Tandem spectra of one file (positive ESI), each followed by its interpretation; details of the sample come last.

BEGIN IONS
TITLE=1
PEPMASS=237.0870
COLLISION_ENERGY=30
71.0857 219
94.0654 69 C6H8N+ loss of C5H5NO4
120.0811 999 C8H10N+ loss of C3H3NO4
136.0761 218 C8H10NO+ loss of C3H3NO3
146.0604 137 C9H8NO+ loss of C2H5NO3
149.0714 286 C8H9N2O+ loss of C3H4O3
165.1391 108
167.0820 661 C8H11N2O2+ loss of C3H2O2
174.0555 127 C10H8NO2+ loss of CH5NO2
178.1470 282
189.1391 163
192.0661 142 C10H10NO3+ loss of CH3NO
206.1420 109
207.1498 272
END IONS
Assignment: Ion C11H13N2O4+, likely [M+H]+ of C11H12N2O4; structure open. Estimated probability 0.80.
Candidates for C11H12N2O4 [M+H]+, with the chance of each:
  0.22 Formylkynurenine, NC(CC(=O)c1ccccc1NC=O)C(=O)O
  0.04 4-(2-aminophenyl)-2-formamido-4-oxobutanoic acid, Nc1ccccc1C(=O)CC(NC=O)C(=O)O
  0.74 none of these

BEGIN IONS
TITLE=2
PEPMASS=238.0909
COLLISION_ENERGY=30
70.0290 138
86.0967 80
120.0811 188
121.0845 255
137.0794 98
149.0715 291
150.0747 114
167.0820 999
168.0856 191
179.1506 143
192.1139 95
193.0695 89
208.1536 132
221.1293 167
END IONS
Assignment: Ion C11H13N2O4+, likely [M+H]+ of C11H12N2O4; structure open. The selected precursor is its M+1 isotope peak. Estimated probability 0.75.

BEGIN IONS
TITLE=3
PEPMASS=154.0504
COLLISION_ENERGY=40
56.0496 118 C3H6N+ loss of C4H2O3
57.0530 66
70.0653 999 C4H8N+ loss of C3O3
71.0687 509
84.0446 88 C4H6NO+ loss of C3H2O2
84.0810 105
108.0559 179
108.0810 44
110.0715 82
126.0917 74
136.0760 167
136.0952 60
137.0716 37
154.0509 62 precursor
END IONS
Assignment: Ion formula probably C7H8NO3+. Estimated probability 0.74.

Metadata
Species: Bacteroides uniformis
Acquired on: Thermo Orbitrap Exploris 480
Study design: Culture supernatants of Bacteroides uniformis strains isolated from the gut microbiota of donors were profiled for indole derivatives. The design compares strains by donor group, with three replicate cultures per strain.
Medium: tryptic soy broth
Material: culture supernatant
Strain: strain D5
Sample: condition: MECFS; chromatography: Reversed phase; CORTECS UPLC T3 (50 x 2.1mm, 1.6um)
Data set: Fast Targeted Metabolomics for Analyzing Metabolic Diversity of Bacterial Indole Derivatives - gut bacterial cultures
